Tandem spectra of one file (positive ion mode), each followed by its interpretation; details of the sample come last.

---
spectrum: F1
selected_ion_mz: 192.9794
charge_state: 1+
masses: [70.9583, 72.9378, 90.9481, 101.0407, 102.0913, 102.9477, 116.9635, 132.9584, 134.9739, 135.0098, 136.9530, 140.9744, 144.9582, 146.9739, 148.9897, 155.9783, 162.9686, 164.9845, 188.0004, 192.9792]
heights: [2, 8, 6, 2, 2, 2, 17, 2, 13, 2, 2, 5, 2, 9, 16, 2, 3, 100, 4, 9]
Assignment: Reads as inorganic or metal-containing ion. (p = 0.80). RT = 3.5 min

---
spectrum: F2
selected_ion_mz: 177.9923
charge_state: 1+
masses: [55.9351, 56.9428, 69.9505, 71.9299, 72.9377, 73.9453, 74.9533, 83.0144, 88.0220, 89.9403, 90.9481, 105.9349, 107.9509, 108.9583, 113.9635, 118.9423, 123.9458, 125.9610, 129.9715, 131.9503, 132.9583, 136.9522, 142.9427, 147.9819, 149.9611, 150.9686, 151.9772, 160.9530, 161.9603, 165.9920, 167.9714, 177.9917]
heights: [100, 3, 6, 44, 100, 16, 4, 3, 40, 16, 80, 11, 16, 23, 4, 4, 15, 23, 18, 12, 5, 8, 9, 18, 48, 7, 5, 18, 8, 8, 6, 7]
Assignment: Reads as inorganic or metal-containing ion. (p = 0.80). RT = 4.2 min

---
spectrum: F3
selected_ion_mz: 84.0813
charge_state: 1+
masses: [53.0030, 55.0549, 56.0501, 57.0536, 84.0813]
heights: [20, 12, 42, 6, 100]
ann: [null, "C4H7+ loss of CH3N", "C3H6N+ loss of C2H4", null, "C5H10N+ precursor"]
Assignment: Tentative composition C5H10N+. (p = 0.88). RT = 3.6 min.
Possible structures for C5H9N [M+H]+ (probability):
10% 2-methyl-1-azabicyclo[1.1.1]pentane, CC1C2CN1C2
7% 1,2,3,6-Tetrahydropyridine, C1=CCNCC1
5% 2-Methylbutyronitrile, CCC(C)C#N
78% not listed

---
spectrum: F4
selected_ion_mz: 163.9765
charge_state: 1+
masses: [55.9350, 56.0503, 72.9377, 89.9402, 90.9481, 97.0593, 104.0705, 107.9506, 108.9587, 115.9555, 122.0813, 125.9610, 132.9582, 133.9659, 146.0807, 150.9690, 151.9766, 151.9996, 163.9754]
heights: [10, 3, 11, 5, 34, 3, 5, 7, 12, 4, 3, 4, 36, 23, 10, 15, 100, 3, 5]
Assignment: Reads as inorganic or metal-containing ion. (p = 0.80). RT = 3.6 min

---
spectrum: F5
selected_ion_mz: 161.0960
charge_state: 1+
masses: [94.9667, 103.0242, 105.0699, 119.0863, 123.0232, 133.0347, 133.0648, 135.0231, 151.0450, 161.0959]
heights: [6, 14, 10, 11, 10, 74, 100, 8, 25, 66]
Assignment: The ion is C11H13O+. RT = 4.1 min

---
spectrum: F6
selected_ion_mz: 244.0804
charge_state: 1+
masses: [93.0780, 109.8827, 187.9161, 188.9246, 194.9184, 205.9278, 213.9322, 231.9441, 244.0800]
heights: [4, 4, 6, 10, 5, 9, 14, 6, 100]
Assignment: Tentative composition C9H11N5NaO2+. This ion alone may not settle the call. RT = 3.6 min

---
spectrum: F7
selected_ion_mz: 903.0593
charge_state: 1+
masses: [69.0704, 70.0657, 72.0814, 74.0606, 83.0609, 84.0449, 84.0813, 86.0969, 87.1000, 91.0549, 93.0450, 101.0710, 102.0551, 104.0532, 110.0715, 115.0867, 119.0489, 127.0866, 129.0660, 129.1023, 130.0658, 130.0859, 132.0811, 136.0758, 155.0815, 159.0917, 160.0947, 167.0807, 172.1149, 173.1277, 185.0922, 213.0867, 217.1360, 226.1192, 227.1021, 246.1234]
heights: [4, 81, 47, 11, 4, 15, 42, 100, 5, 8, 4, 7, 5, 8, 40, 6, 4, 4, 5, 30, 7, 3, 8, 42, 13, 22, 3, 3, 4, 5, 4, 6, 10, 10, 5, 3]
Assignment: Small ions: 159.0917 C10H11N2+, 155.0815 C7H11N2O2+, 136.0758 C8H10NO+, 132.0811 C9H10N+, 130.0658 C9H8N+, 129.1023 C6H13N2O+, 115.0867 C5H11N2O+, 110.0715 C5H8N3+, 102.0551 C4H8NO2+, 101.0710 C4H9N2O+, 91.0549 C7H7+, 86.0969 C5H12N+, 84.0813 C5H10N+, 84.0449 C4H6NO+, 74.0606 C3H8NO+, 72.0814 C4H10N+, 70.0657 C4H8N+. Often a marker: 159.0917 (tryptophan immonium), 136.0758 (tyrosine immonium), 110.0715 (histidine immonium); isomers are possible. RT = 4.4 min

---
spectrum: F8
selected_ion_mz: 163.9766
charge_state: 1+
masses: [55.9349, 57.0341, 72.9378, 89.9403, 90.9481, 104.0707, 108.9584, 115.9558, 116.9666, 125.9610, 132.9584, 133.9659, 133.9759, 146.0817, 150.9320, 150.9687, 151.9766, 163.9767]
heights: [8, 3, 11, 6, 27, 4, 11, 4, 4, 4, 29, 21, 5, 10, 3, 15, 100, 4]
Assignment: Reads as inorganic or metal-containing ion. (p = 0.80). RT = 4.0 min

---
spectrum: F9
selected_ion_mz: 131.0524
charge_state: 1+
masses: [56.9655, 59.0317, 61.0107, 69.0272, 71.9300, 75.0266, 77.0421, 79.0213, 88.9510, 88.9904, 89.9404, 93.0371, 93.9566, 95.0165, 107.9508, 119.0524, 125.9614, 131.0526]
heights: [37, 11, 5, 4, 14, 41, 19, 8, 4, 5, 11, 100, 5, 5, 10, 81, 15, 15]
ann: [null, null, "C2H5S+ loss of C4H6O", null, null, "C3H7S+ loss of C3H4O", "C3H9S+ loss of C3H2O", "C2H7OS+ loss of C4H4", null, null, null, "C3H9OS+ loss of C3H2", null, null, null, null, null, "C6H11OS+ precursor"]
Assignment: Tentative composition C6H11OS+. (p = 0.87). RT = 4.2 min

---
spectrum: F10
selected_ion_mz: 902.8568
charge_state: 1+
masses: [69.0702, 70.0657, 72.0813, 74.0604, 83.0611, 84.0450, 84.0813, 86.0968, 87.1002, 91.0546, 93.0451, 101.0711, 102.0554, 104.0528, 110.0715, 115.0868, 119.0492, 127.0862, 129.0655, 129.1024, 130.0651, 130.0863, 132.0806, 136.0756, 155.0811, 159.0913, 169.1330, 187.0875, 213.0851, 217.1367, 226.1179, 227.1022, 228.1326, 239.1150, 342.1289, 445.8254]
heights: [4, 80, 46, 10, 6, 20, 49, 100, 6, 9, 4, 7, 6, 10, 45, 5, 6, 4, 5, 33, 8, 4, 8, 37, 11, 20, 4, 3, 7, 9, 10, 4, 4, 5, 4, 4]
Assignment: Small ions: 136.0756 C8H10NO+, 132.0806 C9H10N+, 130.0651 C9H8N+, 129.1024 C6H13N2O+, 110.0715 C5H8N3+, 102.0554 C4H8NO2+, 101.0711 C4H9N2O+, 91.0546 C7H7+, 86.0968 C5H12N+, 84.0813 C5H10N+, 84.0450 C4H6NO+, 74.0604 C3H8NO+, 72.0813 C4H10N+, 70.0657 C4H8N+. Often a marker: 136.0756 (tyrosine immonium), 110.0715 (histidine immonium), 86.0968 (leucine or isoleucine immonium); isomers are possible. RT = 3.5 min

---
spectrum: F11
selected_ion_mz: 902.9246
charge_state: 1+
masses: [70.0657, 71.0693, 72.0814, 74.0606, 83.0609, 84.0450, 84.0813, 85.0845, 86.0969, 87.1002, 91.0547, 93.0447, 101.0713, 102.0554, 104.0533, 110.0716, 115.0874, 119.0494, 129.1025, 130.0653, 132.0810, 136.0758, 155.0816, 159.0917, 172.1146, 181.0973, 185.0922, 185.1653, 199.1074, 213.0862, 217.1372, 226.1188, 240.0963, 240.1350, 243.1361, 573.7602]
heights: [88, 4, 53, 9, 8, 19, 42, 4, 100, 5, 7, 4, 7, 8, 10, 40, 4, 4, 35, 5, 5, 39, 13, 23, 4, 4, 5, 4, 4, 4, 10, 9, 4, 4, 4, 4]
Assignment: Small ions: 159.0917 C10H11N2+, 155.0816 C7H11N2O2+, 136.0758 C8H10NO+, 132.0810 C9H10N+, 130.0653 C9H8N+, 129.1025 C6H13N2O+, 110.0716 C5H8N3+, 102.0554 C4H8NO2+, 101.0713 C4H9N2O+, 91.0547 C7H7+, 86.0969 C5H12N+, 84.0813 C5H10N+, 84.0450 C4H6NO+, 83.0609 C4H7N2+, 74.0606 C3H8NO+, 72.0814 C4H10N+, 70.0657 C4H8N+. Often a marker: 159.0917 (tryptophan immonium), 136.0758 (tyrosine immonium), 110.0716 (histidine immonium); isomers are possible. RT = 3.7 min

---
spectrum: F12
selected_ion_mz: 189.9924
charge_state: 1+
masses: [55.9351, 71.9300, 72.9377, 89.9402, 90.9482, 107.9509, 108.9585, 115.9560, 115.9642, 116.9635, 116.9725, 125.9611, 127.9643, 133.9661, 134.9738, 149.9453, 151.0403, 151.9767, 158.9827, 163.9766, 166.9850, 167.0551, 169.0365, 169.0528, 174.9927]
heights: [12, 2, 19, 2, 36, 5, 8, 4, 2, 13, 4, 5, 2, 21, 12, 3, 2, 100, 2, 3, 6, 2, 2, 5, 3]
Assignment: Reads as inorganic or metal-containing ion. (p = 0.80). RT = 3.9 min

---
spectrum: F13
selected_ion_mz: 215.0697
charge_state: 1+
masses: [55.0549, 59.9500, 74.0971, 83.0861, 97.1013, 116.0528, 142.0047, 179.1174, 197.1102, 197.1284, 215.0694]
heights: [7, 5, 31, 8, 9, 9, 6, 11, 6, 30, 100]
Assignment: Unassigned. RT = 4.2 min

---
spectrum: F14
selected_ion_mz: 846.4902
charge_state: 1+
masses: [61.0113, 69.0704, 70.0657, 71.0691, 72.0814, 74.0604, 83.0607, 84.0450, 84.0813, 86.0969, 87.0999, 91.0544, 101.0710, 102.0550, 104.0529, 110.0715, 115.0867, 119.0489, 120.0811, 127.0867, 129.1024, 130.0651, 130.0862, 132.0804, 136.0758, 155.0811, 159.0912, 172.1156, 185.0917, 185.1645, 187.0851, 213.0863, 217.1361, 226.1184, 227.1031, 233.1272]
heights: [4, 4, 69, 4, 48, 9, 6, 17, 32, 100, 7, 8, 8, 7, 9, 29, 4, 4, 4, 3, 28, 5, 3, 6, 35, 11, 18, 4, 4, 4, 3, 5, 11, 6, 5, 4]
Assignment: Small ions: 136.0758 C8H10NO+, 129.1024 C6H13N2O+, 110.0715 C5H8N3+, 102.0550 C4H8NO2+, 101.0710 C4H9N2O+, 91.0544 C7H7+, 86.0969 C5H12N+, 84.0813 C5H10N+, 84.0450 C4H6NO+, 83.0607 C4H7N2+, 74.0604 C3H8NO+, 72.0814 C4H10N+, 70.0657 C4H8N+. Often a marker: 136.0758 (tyrosine immonium), 110.0715 (histidine immonium), 86.0969 (leucine or isoleucine immonium); isomers are possible. RT = 4.0 min

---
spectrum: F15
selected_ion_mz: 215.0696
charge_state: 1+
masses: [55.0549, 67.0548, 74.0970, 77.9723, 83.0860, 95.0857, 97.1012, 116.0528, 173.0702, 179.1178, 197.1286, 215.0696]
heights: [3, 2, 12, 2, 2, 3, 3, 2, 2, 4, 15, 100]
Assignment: Small ions: 95.0857 C7H11+, 74.0970 C4H12N+, 67.0548 C5H7+. RT = 3.6 min

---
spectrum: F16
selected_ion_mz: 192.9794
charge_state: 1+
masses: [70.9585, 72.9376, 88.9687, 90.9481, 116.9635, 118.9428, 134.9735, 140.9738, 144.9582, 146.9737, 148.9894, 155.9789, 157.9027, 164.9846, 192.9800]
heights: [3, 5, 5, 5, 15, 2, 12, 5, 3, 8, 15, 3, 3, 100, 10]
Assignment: Reads as inorganic or metal-containing ion. (p = 0.80). RT = 4.0 min

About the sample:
Organism: Synechococcus elongatus
Acquired on: Q Exactive HF
Preparation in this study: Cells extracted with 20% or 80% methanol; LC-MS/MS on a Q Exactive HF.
Genotype: cutA deletion
Strain: PCC 7942
Extract: 20% methanol
Project: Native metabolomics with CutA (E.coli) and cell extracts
